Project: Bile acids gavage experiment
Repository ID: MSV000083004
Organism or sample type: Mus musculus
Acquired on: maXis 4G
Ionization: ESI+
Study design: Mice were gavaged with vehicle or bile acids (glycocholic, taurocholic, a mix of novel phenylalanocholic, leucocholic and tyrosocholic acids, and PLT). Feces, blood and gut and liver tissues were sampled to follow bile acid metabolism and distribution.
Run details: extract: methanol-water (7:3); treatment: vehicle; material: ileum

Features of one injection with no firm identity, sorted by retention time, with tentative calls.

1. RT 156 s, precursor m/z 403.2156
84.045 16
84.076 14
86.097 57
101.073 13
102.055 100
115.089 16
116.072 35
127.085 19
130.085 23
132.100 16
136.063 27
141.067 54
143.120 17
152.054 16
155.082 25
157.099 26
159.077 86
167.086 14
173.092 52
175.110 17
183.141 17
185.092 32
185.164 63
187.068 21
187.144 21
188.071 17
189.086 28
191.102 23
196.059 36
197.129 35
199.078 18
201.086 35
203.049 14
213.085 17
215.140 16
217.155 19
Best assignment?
Ion formula probably C17H31N4O7+. Estimated probability 0.54.
Assigned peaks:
- 84.045 = C4H6NO+
- 86.097 = C5H12N+
- 102.055 = C4H8NO2+
- 130.085 = C6H12NO2+
- 136.063 = C7H8N2O+•
- 155.082 = C7H11N2O2+
- 159.077 = C6H11N2O3+
- 167.086 = C13H11+
- 173.092 = C7H13N2O3+
- 175.110 = C10H13N3+•
- 185.092 = C8H13N2O3+
- 185.164 = C10H21N2O+
- 187.144 = C9H19N2O2+
- 188.071 = C11H10NO2+
- 191.102 = C7H15N2O4+
- 196.059 = C7H8N4O3+•
- 201.086 = C8H13N2O4+
- 217.155 = C10H21N2O3+

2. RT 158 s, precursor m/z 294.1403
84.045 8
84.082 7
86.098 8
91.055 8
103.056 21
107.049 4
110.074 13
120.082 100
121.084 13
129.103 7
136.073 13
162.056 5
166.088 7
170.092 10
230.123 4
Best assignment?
Ion formula probably C12H21N3NaO4+. The call may need more than this one scan.

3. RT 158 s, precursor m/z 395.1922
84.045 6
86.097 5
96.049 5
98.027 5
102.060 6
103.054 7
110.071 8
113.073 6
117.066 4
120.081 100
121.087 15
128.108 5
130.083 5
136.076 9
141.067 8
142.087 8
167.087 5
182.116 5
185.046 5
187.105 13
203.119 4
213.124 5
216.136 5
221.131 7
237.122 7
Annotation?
Fragments with one fitting formula: 136.076 C8H10NO+, 120.081 C8H10N+, 110.071 C5H8N3+, 103.054 C8H7+. No confident formula. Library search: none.

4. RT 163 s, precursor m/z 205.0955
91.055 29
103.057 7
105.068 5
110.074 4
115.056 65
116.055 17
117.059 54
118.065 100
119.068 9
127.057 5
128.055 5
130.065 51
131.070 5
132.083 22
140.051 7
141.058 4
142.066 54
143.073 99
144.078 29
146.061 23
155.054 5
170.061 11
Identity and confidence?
C11H13N2O2+; most likely C11H12N2O2 as [M+H]+. No structure assigned. A better scan would help confirm this. Estimated probability 0.80.
Assigned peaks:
- 118.065 = C8H8N+ (C3H5NO2 lost)
- 130.065 = C9H8N+ (C2H5NO2 lost)
- 142.066 = C10H8N+ (CH5NO2 lost)
- 143.073 = C10H9N+•
- 170.061 = C11H8NO+ (H2O + NH3 lost)
Possible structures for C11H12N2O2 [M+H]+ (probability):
- 13% Tryptophan, NC(Cc1c[nH]c2ccccc12)C(=O)O
- 87% something else

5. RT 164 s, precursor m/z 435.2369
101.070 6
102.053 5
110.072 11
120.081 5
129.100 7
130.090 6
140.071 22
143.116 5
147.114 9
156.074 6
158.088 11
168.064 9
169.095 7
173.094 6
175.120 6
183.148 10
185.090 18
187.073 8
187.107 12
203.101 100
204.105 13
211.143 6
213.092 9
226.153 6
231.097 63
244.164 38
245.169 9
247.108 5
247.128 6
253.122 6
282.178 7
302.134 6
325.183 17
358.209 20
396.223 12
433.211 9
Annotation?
Probably not a sample metabolite as such: magnesium adduct ion, MgC15H38N3O8Na+. Estimated probability 0.59.

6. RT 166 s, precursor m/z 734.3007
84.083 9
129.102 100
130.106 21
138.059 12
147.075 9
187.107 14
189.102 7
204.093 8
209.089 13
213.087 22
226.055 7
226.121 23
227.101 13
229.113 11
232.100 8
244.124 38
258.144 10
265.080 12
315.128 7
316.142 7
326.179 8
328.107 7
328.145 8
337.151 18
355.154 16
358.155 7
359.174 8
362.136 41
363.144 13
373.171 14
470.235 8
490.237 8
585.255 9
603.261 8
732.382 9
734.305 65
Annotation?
C29H48N7O13S+; most likely C29H47N7O13S as [M+H]+. No structure assigned. A better scan would help confirm this. Estimated probability 0.86.
Assigned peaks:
- 129.102 = C6H13N2O+
- 138.059 = C4H12NO2S+
- 187.107 = C8H15N2O3+
- 189.102 = C11H13N2O+
- 226.055 = C6H12NO8+
- 227.101 = C8H13N5O3+•
- 229.113 = C5H17N4O6+
- 258.144 = C11H20N3O4+
- 337.151 = C15H21N4O5+
- 734.305 = precursor

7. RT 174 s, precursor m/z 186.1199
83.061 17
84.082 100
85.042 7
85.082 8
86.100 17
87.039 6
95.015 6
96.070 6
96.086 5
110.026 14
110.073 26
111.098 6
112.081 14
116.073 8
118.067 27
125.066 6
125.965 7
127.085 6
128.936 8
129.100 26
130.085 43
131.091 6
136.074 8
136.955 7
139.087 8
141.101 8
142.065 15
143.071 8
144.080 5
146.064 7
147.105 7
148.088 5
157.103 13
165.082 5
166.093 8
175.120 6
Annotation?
No confident formula. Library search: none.

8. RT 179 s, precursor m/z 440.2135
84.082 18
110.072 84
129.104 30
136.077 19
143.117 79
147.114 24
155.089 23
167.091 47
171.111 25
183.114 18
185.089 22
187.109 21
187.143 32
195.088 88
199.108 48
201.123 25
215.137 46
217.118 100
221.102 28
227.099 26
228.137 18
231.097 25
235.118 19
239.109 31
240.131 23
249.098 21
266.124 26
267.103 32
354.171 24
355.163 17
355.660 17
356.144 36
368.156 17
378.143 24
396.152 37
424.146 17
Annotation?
No confident formula. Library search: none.

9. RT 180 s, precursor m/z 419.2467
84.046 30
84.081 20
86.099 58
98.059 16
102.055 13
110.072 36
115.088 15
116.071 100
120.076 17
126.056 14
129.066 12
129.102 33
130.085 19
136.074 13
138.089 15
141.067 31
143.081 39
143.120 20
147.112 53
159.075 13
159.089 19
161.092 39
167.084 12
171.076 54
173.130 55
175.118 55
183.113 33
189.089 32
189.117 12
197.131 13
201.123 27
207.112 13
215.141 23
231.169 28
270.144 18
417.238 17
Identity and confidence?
[M+H]+ of C18H34N4O7; a weak lead is CC(C)CC(NC(=O)C(NC(=O)C(NC(=O)C(N)CO)C(C)O)C(C)C)C(=O)O or something close to it. A better scan would help confirm this. Estimated probability 0.50.
Assigned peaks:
- 84.081 = C5H10N+
- 102.055 = C4H8NO2+
- 116.071 = C5H10NO2+
- 120.076 = C3H10N3O2+
- 126.056 = C6H8NO2+
- 129.066 = C5H9N2O2+
- 129.102 = C6H13N2O+
- 130.085 = C6H12NO2+
- 136.074 = C6H8N4+•
- 143.081 = C6H11N2O2+
- 161.092 = C6H13N2O3+
- 167.084 = C13H11+
- 171.076 = C7H11N2O3+
- 175.118 = C6H15N4O2+
- 183.113 = C9H15N2O2+
- 189.089 = C10H11N3O+•
- 201.123 = C9H17N2O3+
- 207.112 = C11H15N2O2+
- 215.141 = C13H17N3+•
- 231.169 = C11H23N2O3+
- 270.144 = C12H20N3O4+
Possible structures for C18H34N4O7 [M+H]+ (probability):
- 18% CC(C)CC(NC(=O)C(NC(=O)C(NC(=O)C(N)CO)C(C)O)C(C)C)C(=O)O
- 3% CCC(C)C(NC(=O)C(NC(=O)C(NC(=O)C(N)CO)C(C)O)C(C)C)C(=O)O (in silico)
- 79% something else

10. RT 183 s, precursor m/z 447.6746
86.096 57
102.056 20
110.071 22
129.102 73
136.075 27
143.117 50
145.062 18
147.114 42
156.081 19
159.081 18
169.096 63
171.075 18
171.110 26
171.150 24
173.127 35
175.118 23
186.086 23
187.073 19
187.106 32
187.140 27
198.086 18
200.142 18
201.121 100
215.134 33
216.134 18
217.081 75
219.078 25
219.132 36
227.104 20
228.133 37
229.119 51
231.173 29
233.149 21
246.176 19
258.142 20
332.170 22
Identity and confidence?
Fragments with one fitting formula: 156.081 C11H10N+, 129.102 C6H13N2O+, 110.071 C5H8N3+, 86.096 C5H12N+. No confident formula. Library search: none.

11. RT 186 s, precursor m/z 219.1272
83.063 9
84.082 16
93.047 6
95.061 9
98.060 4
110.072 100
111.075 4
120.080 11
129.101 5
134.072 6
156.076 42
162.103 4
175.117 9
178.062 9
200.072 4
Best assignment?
No confident formula. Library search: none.

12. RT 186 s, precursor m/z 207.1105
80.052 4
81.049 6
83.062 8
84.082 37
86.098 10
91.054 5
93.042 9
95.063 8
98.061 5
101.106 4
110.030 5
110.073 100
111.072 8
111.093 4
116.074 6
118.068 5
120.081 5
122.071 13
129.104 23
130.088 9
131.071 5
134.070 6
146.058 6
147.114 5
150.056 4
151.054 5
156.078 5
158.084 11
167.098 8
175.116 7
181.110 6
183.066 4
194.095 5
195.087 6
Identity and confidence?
Ion formula probably C11H15N2O2+. Estimated probability 0.52.
Assigned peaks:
- 91.054 = C7H7+
- 120.081 = C8H10N+ (C3H5NO2 lost)
- 150.056 = C8H8NO2+ (C3H7N lost)
- 158.084 = C10H10N2+•

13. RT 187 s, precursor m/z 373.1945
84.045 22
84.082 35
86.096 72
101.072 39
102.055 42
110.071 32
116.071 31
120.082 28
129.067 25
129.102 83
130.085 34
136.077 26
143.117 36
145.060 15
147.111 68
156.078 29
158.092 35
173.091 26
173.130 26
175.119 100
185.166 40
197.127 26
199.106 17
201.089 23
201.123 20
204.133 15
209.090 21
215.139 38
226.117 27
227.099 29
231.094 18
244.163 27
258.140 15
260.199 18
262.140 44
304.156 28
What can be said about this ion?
Fragments with one fitting formula: 173.091 C7H13N2O3+, 158.092 C6H12N3O2+, 129.102 C6H13N2O+, 110.071 C5H8N3+, 102.055 C4H8NO2+, 101.072 C4H9N2O+, 86.096 C5H12N+. No confident formula. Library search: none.

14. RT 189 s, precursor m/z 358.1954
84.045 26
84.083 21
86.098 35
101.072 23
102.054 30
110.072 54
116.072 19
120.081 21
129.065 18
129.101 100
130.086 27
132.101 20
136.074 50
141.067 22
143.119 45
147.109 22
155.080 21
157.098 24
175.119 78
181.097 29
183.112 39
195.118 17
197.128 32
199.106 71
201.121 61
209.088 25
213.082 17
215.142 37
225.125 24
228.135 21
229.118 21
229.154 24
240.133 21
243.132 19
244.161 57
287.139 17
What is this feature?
Fragments with one fitting formula: 130.086 C6H12NO2+, 129.065 C5H9N2O2+, 120.081 C8H10N+, 102.054 C4H8NO2+. No confident formula. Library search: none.

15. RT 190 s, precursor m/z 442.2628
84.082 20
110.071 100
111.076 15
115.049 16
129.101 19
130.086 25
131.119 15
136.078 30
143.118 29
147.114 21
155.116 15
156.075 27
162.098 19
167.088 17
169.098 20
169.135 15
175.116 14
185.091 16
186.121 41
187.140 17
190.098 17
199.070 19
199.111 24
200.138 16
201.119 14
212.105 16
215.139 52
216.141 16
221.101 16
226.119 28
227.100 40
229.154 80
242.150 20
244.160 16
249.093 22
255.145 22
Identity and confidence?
C20H36N5O6+; most likely C20H35N5O6 as [M+H]+. No structure assigned. A better scan would help confirm this. Estimated probability 0.86.
Assigned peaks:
- 110.071 = C5H8N3+
- 115.049 = C4H7N2O2+
- 130.086 = C6H12NO2+
- 143.118 = C7H15N2O+
- 185.091 = C8H13N2O3+
- 190.098 = C10H12N3O+
- 199.070 = C6H9N5O3+•
- 199.111 = C14H15O+
- 215.139 = C10H19N2O3+
- 221.101 = C9H17O6+
- 226.119 = C10H16N3O3+
- 229.154 = C11H21N2O3+
- 242.150 = C11H20N3O3+
- 255.145 = C11H19N4O3+
Possible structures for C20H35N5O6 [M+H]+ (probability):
- 9% CCC(C)C(NC(=O)C1CCCN1C(=O)C(NC(=O)C(N)CC(N)=O)C(C)C)C(=O)O (in silico)
- 6% CC(C)CC(NC(=O)C1CCCN1C(=O)C(NC(=O)C(N)CC(N)=O)C(C)C)C(=O)O (in silico)
- 85% something else

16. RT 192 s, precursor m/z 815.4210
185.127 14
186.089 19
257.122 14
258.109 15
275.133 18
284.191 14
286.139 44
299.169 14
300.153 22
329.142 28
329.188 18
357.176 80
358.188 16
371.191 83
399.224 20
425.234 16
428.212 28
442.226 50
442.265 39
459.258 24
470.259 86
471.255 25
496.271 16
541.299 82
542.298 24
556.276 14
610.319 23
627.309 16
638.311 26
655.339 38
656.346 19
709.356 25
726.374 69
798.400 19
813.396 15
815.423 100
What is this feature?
Ion formula probably C34H59N10O13+. Estimated probability 0.69.
Assigned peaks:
- 284.191 = C9H26N5O5+
- 286.139 = C12H20N3O5+
- 329.188 = C8H25N8O6+
- 358.188 = C18H24N5O3+
- 656.346 = C25H50N7O13+
- 709.356 = C27H51N9O13+•
- 726.374 = C31H52N9O11+ (C3H7NO2 lost)
- 798.400 = C34H56N9O13+ (NH3 lost)
- 815.423 = precursor
